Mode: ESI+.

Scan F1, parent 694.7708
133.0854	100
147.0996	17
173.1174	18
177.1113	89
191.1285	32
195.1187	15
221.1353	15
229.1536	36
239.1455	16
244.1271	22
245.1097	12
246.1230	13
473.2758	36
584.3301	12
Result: No formula scored well. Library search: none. Retention time: 395 s.

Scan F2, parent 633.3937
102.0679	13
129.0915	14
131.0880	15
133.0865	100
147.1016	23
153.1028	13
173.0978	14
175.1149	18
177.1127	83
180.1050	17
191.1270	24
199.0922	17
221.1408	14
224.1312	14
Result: Low-mass fragments fit 153.1028 C8H13N2O+, 133.0865 C6H13O3+, 129.0915 C7H13O2+. No formula scored well. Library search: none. Retention time: 405 s.

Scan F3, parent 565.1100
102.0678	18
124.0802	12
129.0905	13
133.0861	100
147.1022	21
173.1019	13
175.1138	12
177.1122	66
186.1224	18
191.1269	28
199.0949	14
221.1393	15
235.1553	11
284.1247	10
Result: Low-mass fragments fit 147.1022 C7H15O3+. No formula scored well. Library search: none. Retention time: 418 s.

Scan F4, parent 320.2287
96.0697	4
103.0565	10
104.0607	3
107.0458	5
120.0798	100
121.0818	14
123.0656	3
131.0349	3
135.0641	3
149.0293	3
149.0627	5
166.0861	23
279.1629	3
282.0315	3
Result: No formula scored well. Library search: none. Retention time: 569 s.

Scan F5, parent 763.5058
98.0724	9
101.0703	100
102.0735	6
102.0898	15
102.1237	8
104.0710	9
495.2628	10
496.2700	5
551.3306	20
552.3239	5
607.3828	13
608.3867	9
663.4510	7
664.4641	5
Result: Low-mass fragments fit 104.0710 C4H10NO2+, 101.0703 C4H9N2O+. No formula scored well. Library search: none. Retention time: 593 s.

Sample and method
Source: Staphylococcus aureus
Acquired on: maXis
Preparation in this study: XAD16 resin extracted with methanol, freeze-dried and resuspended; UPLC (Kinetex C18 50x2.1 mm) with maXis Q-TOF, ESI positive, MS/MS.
Treatment: monoculture
Setting: anaerobic
Material: culture XAD16 extract
Method: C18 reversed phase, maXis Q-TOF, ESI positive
Medium: BHI with XAD16
Strain: JE2
Extract: methanol-water (4:1)
Title: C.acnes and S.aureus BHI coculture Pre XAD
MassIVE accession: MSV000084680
